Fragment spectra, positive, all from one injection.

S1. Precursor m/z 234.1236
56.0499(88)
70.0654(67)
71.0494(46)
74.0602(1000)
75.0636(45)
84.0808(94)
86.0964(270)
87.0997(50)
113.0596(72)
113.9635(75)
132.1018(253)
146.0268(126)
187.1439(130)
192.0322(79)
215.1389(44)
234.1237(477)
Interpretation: Best ion formula, uncertain: C12H16N3O2+. The call may need more than this one scan. (p = 0.71). RT = 0.7 min.
Assigned peaks: 56.0499 C3H6N+; 70.0654 C4H8N+; 71.0494 C4H7O+; 74.0602 C3H8NO+; 84.0808 C5H10N+; 86.0964 C5H12N+; 113.0596 C6H9O2+; 234.1237 precursor

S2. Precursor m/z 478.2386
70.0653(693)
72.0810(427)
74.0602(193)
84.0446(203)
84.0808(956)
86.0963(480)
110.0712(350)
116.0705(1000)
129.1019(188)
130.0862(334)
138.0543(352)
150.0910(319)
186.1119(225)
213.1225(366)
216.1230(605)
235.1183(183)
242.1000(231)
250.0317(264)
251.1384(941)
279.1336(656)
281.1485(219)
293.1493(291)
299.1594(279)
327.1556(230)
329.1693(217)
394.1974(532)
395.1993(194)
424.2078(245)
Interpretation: Losses from the precursor: 3 H2O to 424.2078. Fragments with one fitting formula: 116.0705 C5H10NO2+, 86.0963 C5H12N+, 84.0808 C5H10N+, 84.0446 C4H6NO+, 74.0602 C3H8NO+, 72.0810 C4H10N+, 70.0653 C4H8N+. Commonly read as 86.0963 (leucine or isoleucine immonium), 84.0808 (lysine or pipecolate immonium), 84.0446 (glutamate or glutamine fragment), though other structures fit. RT = 0.6 min

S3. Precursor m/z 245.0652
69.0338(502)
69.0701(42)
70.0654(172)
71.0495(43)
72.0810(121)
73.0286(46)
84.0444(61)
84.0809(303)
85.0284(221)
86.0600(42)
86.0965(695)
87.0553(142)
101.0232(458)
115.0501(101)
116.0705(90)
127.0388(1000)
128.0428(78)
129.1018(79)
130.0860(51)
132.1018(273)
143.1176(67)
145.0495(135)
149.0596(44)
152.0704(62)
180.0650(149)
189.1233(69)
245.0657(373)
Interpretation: Losses from the precursor: C6H8O6 to 69.0338. Fragments with one fitting formula: 101.0232 C4H5O3+, 87.0553 C3H7N2O+, 85.0284 C4H5O2+, 84.0444 C4H6NO+, 70.0654 C4H8N+. Commonly read as 70.0654 (proline immonium), though other structures fit. RT = 0.7 min

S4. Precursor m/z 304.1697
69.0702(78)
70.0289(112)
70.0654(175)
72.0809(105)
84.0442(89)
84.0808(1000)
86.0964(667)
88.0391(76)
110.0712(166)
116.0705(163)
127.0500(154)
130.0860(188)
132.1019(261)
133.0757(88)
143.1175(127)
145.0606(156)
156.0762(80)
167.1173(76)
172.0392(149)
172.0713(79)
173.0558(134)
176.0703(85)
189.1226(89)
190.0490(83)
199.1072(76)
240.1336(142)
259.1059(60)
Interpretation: Fragments with one fitting formula: 156.0762 C6H10N3O2+, 127.0500 C5H7N2O2+, 116.0705 C5H10NO2+, 88.0391 C3H6NO2+, 86.0964 C5H12N+, 84.0808 C5H10N+, 84.0442 C4H6NO+, 72.0809 C4H10N+, 70.0654 C4H8N+, 70.0289 C3H4NO+, 69.0702 C5H9+. Commonly read as 86.0964 (leucine or isoleucine immonium), 84.0808 (lysine or pipecolate immonium), 70.0654 (proline immonium), though other structures fit. RT = 0.8 min

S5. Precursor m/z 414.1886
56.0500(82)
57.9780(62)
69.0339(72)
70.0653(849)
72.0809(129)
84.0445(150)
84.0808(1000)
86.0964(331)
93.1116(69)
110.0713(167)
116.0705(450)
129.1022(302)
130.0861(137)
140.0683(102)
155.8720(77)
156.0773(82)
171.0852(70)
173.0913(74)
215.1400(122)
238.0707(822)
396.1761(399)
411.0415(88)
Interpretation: Fragments with one fitting formula: 116.0705 C5H10NO2+, 86.0964 C5H12N+, 84.0808 C5H10N+, 84.0445 C4H6NO+, 72.0809 C4H10N+, 70.0653 C4H8N+, 69.0339 C4H5O+, 56.0500 C3H6N+. Commonly read as 86.0964 (leucine or isoleucine immonium), 84.0808 (lysine or pipecolate immonium), 70.0653 (proline immonium), though other structures fit. RT = 0.8 min

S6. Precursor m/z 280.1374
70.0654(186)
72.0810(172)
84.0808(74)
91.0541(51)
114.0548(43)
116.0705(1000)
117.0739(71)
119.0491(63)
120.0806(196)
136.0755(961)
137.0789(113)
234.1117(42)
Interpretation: Tentatively tyrosyl-proline, NC(Cc1ccc(O)cc1)C(=O)N1CCCC1C(=O)O or a related isomer (C14H18N2O4, [M+H]+). Class: Carboxylic acids and derivatives. What was isolated is the M+1 isotope of that ion. (p = 0.70). RT = 0.7 min

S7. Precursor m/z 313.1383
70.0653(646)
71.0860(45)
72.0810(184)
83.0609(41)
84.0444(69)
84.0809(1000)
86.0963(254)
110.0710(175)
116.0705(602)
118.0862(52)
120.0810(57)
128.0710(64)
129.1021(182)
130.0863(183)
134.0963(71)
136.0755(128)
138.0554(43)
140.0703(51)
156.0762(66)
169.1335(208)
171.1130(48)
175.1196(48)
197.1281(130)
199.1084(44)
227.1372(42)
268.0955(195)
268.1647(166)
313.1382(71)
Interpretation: Best ion formula, uncertain: C14H21N2O6+. (p = 0.53). RT = 0.8 min.
Assigned peaks: 70.0653 C4H8N+; 71.0860 C5H11+; 72.0810 C4H10N+; 83.0609 C4H7N2+; 84.0444 C4H6NO+; 84.0809 C5H10N+; 86.0963 C5H12N+; 116.0705 C5H10NO2+; 118.0862 C5H12NO2+; 120.0810 C8H10N+; 128.0710 C6H10NO2+; 129.1021 C6H13N2O+; 130.0863 C6H12NO2+; 134.0963 C9H12N+; 136.0755 C8H10NO+; 138.0554 C7H8NO2+; 140.0703 C7H10NO2+; 169.1335 C9H17N2O+; 171.1130 C8H15N2O2+; 197.1281 C10H17N2O2+; 199.1084 C9H15N2O3+; 268.0955 C13H16O6+•; 313.1382 precursor

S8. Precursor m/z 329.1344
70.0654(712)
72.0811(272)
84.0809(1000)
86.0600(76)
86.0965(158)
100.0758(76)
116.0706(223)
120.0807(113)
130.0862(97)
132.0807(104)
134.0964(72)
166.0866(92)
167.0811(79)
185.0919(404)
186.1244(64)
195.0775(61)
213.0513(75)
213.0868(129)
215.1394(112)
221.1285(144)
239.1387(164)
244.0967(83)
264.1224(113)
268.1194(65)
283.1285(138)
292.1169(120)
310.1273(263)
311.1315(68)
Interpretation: Losses from the precursor: CH2O2 to 283.1285. Candidate ion formulas, none certain: C14H21N2O7+, score 0.68. The first would be C14H20N2O7 as [M+H]+. Under C14H21N2O7+: peaks explained: 283.1285 C13H19N2O5+, 268.1194 C13H18NO5+, 239.1387 C12H19N2O3+, 221.1285 C12H17N2O2+, 215.1394 C10H19N2O3+, 213.0868 C9H13N2O4+, 213.0513 C8H9N2O5+, 195.0775 C9H11N2O3+, 185.0919 C8H13N2O3+, 167.0811 C8H11N2O2+, 166.0866 C9H12NO2+, 134.0964 C9H12N+, 132.0807 C9H10N+, 130.0862 C6H12NO2+, 120.0807 C8H10N+, 116.0706 C5H10NO2+, 100.0758 C5H10NO+, 86.0965 C5H12N+, 86.0600 C4H8NO+, 84.0809 C5H10N+, 72.0811 C4H10N+, 70.0654 C4H8N+. RT = 0.7 min

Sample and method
Source: Mus musculus
Instrument: Q Exactive
Material: feces
Strain: C57BL/6N
Method: C18 UHPLC, Q Exactive, positive mode
Project: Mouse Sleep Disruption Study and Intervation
Keywords: Sleep Disruption
